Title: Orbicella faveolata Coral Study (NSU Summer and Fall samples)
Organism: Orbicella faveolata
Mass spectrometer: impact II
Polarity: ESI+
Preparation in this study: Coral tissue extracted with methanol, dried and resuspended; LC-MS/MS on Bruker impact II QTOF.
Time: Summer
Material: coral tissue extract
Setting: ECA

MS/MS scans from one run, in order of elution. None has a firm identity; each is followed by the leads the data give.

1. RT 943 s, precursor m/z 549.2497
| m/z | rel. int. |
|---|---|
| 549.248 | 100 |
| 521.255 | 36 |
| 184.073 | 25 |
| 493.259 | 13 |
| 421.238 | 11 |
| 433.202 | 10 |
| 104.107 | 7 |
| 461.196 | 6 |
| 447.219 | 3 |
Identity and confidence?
Losses from the precursor: CO to 521.255. Fragments with one fitting formula: 104.107 C5H14NO+. Commonly read as 104.107 (choline), though other structures fit. Formula: undetermined. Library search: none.

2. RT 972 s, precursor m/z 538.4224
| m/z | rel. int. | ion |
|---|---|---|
| 104.107 | 100 | C5H14NO+ |
| 184.073 | 44 | C5H15NO4P+ |
| 538.421 | 43 | precursor |
| 125.000 | 19 | C2H6O4P+ |
Which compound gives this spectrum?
Tentatively the lipid LPC O-20:0 (C28H60NO6P, [M+H]+).

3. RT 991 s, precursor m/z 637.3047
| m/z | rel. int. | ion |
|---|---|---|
| 637.304 | 100 | precursor |
| 337.024 | 93 |  |
| 393.086 | 67 | C15H23O8P2+ |
| 581.242 | 30 | C29H43O8P2+ |
| 147.116 | 28 | C11H15+ |
| 525.180 | 23 | C25H35O8P2+ |
| 239.047 | 14 | C11H12O4P+ |
| 469.118 | 10 |  |
| 83.049 | 7 | C5H7O+ |
| 295.109 | 5 | C15H20O4P+ |
| 163.016 | 4 | C5H8O4P+ |
| 189.163 | 4 | C14H21+ |
| 260.992 | 3 |  |
| 133.101 | 3 |  |
Annotation?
[M+H]+ of C33H50O8P2; best candidate, uncertain: CC(C)(C)c1ccc(OP2(=O)OCC3(CO2)COP(=O)(Oc2ccc(C(C)(C)C)cc2C(C)(C)C)OC3)c(C(C)(C)C)c1.
Ranked candidates for C33H50O8P2 [M+H]+: CC(C)(C)c1ccc(OP2(=O)OCC3(CO2)COP(=O)(Oc2ccc(C(C)(C)C)cc2C(C)(C)C)OC3)c(C(C)(C)C)c1, p=64%; something else, p=36%

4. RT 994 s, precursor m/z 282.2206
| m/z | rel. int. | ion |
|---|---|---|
| 282.221 | 100 | precursor |
| 134.096 | 99 | C9H12N+ |
| 211.135 | 10 | C15H17N+• |
Which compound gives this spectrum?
Likely DBDPA, CC(C)(C)c1ccc(Nc2ccc(C(C)(C)C)cc2)cc1 (C20H27N, [M+H]+). Class: Benzene and substituted derivatives.
Ranked candidates for C20H27N [M+H]+: DBDPA, CC(C)(C)c1ccc(Nc2ccc(C(C)(C)C)cc2)cc1, p=77%; N-phenyl-4-(2,4,4-trimethylpentan-2-yl)aniline, CC(C)(C)CC(C)(C)c1ccc(Nc2ccccc2)cc1, p=16%; something else, p=7%

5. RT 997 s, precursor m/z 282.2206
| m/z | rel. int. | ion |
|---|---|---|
| 134.096 | 100 | C9H12N+ |
| 282.221 | 99 | precursor |
| 211.135 | 12 | C15H17N+• |
What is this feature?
C20H28N+; most likely C20H27N as [M+H]+. No structure assigned. This scan alone may not settle the call.

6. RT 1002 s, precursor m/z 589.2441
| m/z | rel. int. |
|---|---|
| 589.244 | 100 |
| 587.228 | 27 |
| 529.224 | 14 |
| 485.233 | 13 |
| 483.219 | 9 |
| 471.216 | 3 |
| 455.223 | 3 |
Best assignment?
Tentative composition C35H33N4O5+.

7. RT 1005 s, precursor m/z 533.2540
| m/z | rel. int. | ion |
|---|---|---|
| 533.253 | 100 | precursor |
| 515.244 | 71 | C33H31N4O2+ |
| 500.221 | 13 | C32H28N4O2+• |
| 505.260 | 7 | C32H33N4O2+ |
| 487.249 | 5 | C32H31N4O+ |
| 471.253 | 4 | C32H31N4+ |
| 486.205 | 3 |  |
| 477.264 | 2 |  |
| 459.253 | 2 |  |
| 461.234 | 2 |  |
| 489.264 | 2 |  |
| 456.231 | 2 |  |
| 473.232 | 2 |  |
| 476.219 | 1 |  |
What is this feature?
C33H33N4O3+; most likely C33H32N4O3 as [M+H]+. No structure assigned. Class: Tetrapyrroles and derivatives.

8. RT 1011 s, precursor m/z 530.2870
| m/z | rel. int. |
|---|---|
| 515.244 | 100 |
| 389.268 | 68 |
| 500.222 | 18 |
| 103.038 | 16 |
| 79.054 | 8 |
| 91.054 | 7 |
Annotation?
Losses from the precursor: C2H8NO4P to 389.268. Fragments with one fitting formula: 103.038 C4H7O3+, 91.054 C7H7+, 79.054 C6H7+. Formula: undetermined. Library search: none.

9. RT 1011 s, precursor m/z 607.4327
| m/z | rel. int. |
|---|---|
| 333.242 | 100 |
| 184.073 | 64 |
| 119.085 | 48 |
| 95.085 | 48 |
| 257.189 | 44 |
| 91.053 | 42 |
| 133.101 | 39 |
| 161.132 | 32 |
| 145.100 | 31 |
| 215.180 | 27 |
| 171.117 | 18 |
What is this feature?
Candidate ion formulas, none certain: C39H59O5+ 0.57. Top candidate: [M+H]+ of C39H58O5. If C39H59O5+: assigned ions: 333.242 C21H33O3+, 257.189 C18H25O+, 215.180 C16H23+, 161.132 C12H17+, 145.100 C11H13+, 133.101 C10H13+, 119.085 C9H11+, 95.085 C7H11+, 91.053 C7H7+. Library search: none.

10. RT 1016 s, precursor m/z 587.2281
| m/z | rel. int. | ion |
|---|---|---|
| 587.227 | 100 | precursor |
| 483.217 | 22 |  |
| 121.101 | 21 | C9H13+ |
| 511.212 | 20 | C33H27N4O2+ |
| 567.417 | 17 |  |
| 119.085 | 16 | C9H11+ |
| 135.116 | 14 | C10H15+ |
| 147.080 | 13 | C10H11O+ |
| 145.101 | 10 | C11H13+ |
| 455.223 | 10 |  |
| 527.207 | 9 | C33H27N4O3+ |
| 107.085 | 9 | C8H11+ |
| 133.101 | 9 | C10H13+ |
| 543.238 | 8 | C34H31N4O3+ |
| 157.100 | 7 | C12H13+ |
| 93.069 | 7 | C7H9+ |
| 171.116 | 6 | C13H15+ |
| 143.085 | 6 | C11H11+ |
Annotation?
Tentative composition C35H31N4O5+. This scan alone may not settle the call.
Ranked candidates for C35H30N4O5 [M+H]+: C=CC1=C(C)c2cc3[nH]c(c(C=CC(=O)O)c3C)c3c4nc(cc5[nH]c(cc1n2)c(C)c5C=C)C(C)=C4C(=O)C3C(=O)OC, p=23%; something else, p=77%

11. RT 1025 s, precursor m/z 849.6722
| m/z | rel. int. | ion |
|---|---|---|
| 425.340 | 100 | C29H45O2+ |
| 191.106 | 40 | C12H15O2+ |
| 184.073 | 20 | C9H12O4+• |
| 407.330 | 18 | C29H43O+ |
| 173.096 | 6 | C12H13O+ |
| 215.143 | 3 |  |
What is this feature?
Tentative composition C58H89O4+. Class: Steroids and steroid derivatives.

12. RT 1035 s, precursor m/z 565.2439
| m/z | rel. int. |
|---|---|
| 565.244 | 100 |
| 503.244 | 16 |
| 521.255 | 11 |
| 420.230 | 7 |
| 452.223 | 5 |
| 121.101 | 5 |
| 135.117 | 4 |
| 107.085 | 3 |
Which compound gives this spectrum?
Losses from the precursor: CO2 to 521.255. Fragments with one fitting formula: 135.117 C10H15+, 121.101 C9H13+, 107.085 C8H11+. Candidate ion formulas, none certain: C29H41O9S+ 0.40. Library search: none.

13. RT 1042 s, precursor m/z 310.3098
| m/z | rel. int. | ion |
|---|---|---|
| 310.310 | 100 | precursor |
| 83.085 | 19 | C6H11+ |
| 293.284 | 17 | C20H37O+ |
| 97.101 | 14 | C7H13+ |
| 95.085 | 12 | C7H11+ |
| 275.273 | 10 | C20H35+ |
| 69.069 | 8 | C5H9+ |
| 100.075 | 8 | C5H10NO+ |
| 81.069 | 7 | C6H9+ |
| 114.091 | 7 | C6H12NO+ |
| 107.085 | 7 | C8H11+ |
| 111.080 | 6 | C7H11O+ |
| 135.116 | 6 | C10H15+ |
| 86.060 | 4 | C4H8NO+ |
| 149.132 | 4 | C11H17+ |
| 125.096 | 4 | C8H13O+ |
| 198.185 | 2 | C12H24NO+ |
| 156.138 | 2 | C9H18NO+ |
Identity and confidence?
C20H40NO+; most likely C20H39NO as [M+H]+. No structure assigned.

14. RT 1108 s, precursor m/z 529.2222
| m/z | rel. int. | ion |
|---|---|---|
| 529.222 | 100 | precursor |
| 389.268 | 28 |  |
| 456.230 | 22 | C31H28N4+• |
| 103.038 | 8 | C4H7O3+ |
| 441.207 | 6 | C30H25N4+ |
| 91.054 | 4 | C7H7+ |
| 119.086 | 3 | C9H11+ |
| 79.053 | 3 | C6H7+ |
| 157.049 | 2 |  |
Annotation?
C33H29N4O3+; most likely C33H28N4O3 as [M+H]+. No structure assigned. This scan alone may not settle the call.
Ranked candidates for C33H28N4O3 [M+H]+: Cc1cc(C)c(-c2c3nc(cc4nc(cc5[nH]c(c6c7[nH]c2cc7C(=O)OC6=O)CC5(C)C)C=C4)C=C3)c(C)c1, p=21%; something else, p=79%

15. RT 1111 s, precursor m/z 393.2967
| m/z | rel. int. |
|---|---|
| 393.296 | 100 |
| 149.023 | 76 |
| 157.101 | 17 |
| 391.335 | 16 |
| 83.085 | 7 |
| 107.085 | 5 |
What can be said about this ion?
Tentative composition C22H42NaO4+. This scan alone may not settle the call.

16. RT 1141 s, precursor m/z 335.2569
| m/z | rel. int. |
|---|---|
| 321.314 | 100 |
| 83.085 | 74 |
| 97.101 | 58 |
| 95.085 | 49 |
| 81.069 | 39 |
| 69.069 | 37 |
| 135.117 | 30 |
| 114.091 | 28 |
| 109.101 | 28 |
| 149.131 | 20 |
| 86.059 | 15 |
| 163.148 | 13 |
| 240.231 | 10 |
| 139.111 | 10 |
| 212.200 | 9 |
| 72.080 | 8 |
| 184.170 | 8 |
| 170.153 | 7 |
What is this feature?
Fragments with one fitting formula: 163.148 C12H19+, 149.131 C11H17+, 139.111 C9H15O+, 135.117 C10H15+, 114.091 C6H12NO+, 109.101 C8H13+, 97.101 C7H13+, 95.085 C7H11+, 86.059 C4H8NO+, 83.085 C6H11+, 81.069 C6H9+, 72.080 C4H10N+. Formula: undetermined. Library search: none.

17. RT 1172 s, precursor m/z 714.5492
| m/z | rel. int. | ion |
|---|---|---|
| 262.252 | 100 | C18H32N+ |
| 696.539 | 28 | C40H74NO8+ |
| 534.486 | 16 | C34H64NO3+ |
| 280.263 | 12 | C18H34NO+ |
| 184.072 | 4 |  |
| 94.065 | 4 | C6H8N+ |
| 121.101 | 4 |  |
| 107.084 | 3 |  |
What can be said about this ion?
Probably HexCer 34:2;O3, C40H75NO9, as [M+H]+.

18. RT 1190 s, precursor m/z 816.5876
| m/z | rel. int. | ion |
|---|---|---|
| 184.073 | 100 |  |
| 816.594 | 22 | precursor |
| 104.107 | 20 | C5H14NO+ |
| 814.561 | 5 |  |
Which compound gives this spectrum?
Tentative composition C46H84NNaO7P+. This ion alone may not settle the call.

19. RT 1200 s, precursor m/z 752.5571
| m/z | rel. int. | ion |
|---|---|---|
| 361.273 | 100 | C23H37O3+ |
| 752.557 | 87 | precursor |
| 392.291 | 51 | C20H43NO4P+ |
| 81.069 | 39 | C6H9+ |
| 95.085 | 37 | C7H11+ |
| 184.073 | 37 | C5H15NO4P+ |
| 294.315 | 25 | C20H40N+ |
| 119.085 | 24 | C9H11+ |
| 121.101 | 23 | C9H13+ |
| 133.100 | 21 | C10H13+ |
| 203.179 | 21 | C15H23+ |
| 611.538 | 20 | C41H71O3+ |
| 307.299 | 18 | C21H39O+ |
| 105.069 | 18 | C8H9+ |
| 109.100 | 18 | C8H13+ |
| 129.054 | 15 | C6H9O3+ |
| 572.504 | 15 | C37H66NO3+ |
| 280.263 | 14 | C18H34NO+ |
Annotation?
Tentative composition C43H79NO7P+. Class: Glycerophospholipids.

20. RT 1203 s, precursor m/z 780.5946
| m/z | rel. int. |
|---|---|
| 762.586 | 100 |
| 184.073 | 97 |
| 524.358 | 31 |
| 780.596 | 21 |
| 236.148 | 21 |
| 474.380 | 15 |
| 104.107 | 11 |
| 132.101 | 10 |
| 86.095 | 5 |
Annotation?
Losses from the precursor: H2O to 762.586. Fragments with one fitting formula: 132.101 C6H14NO2+, 104.107 C5H14NO+. Formula: undetermined. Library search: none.

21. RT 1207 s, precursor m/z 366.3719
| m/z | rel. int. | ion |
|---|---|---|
| 366.373 | 100 | precursor |
| 83.085 | 20 | C6H11+ |
| 97.100 | 18 | C7H13+ |
| 349.346 | 18 | C24H45O+ |
| 95.086 | 14 | C7H11+ |
| 114.091 | 9 | C6H12NO+ |
| 69.069 | 9 | C5H9+ |
| 109.101 | 8 | C8H13+ |
| 157.101 | 8 |  |
| 135.117 | 6 | C10H15+ |
| 149.132 | 4 | C11H17+ |
| 125.096 | 4 | C8H13O+ |
Annotation?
C24H48NO+; most likely C24H47NO as [M+H]+. No structure assigned.

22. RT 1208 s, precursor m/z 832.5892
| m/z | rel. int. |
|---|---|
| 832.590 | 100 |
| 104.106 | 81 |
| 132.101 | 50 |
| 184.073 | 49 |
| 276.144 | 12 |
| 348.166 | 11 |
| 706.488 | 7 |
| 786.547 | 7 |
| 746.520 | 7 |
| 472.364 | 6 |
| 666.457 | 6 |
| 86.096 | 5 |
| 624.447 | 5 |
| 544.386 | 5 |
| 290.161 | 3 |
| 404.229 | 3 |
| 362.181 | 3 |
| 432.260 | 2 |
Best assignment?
Fragments with one fitting formula: 132.101 C6H14NO2+, 104.106 C5H14NO+, 86.096 C5H12N+. Commonly read as 104.106 (choline), though other structures fit. Formula: undetermined. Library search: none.

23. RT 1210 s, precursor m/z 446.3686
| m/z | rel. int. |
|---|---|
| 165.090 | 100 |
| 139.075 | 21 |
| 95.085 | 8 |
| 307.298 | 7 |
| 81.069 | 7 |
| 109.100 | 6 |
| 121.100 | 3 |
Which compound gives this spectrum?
Fragments with one fitting formula: 109.100 C8H13+, 95.085 C7H11+, 81.069 C6H9+. Formula: undetermined. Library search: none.

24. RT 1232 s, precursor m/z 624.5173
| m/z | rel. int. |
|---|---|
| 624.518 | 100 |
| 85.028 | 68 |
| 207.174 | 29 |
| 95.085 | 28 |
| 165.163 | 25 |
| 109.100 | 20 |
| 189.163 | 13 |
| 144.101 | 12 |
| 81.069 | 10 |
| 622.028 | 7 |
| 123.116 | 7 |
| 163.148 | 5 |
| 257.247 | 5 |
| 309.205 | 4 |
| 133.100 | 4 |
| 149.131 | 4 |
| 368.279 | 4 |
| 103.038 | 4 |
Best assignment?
Candidate ion formulas, none certain: C37H70NO6+ 0.87. If C37H70NO6+: assigned ions: 368.279 C21H38NO4+, 309.205 C18H29O4+, 257.247 C16H33O2+, 207.174 C14H23O+, 189.163 C14H21+, 165.163 C12H21+, 163.148 C12H19+, 149.131 C11H17+, 133.100 C10H13+, 123.116 C9H15+, 109.100 C8H13+, 103.038 C4H7O3+, 95.085 C7H11+, 85.028 C4H5O2+, 81.069 C6H9+. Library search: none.

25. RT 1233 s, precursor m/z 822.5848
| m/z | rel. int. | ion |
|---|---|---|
| 104.106 | 100 | C5H14NO+ |
| 822.586 | 100 | precursor |
| 132.101 | 38 | C6H14NO2+ |
| 184.073 | 19 | C9H12O4+• |
| 178.107 | 7 | C7H16NO4+ |
| 105.110 | 6 |  |
| 86.096 | 6 | C5H12N+ |
| 820.570 | 5 |  |
| 494.347 | 3 |  |
What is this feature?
Tentative composition C50H80NO8+.
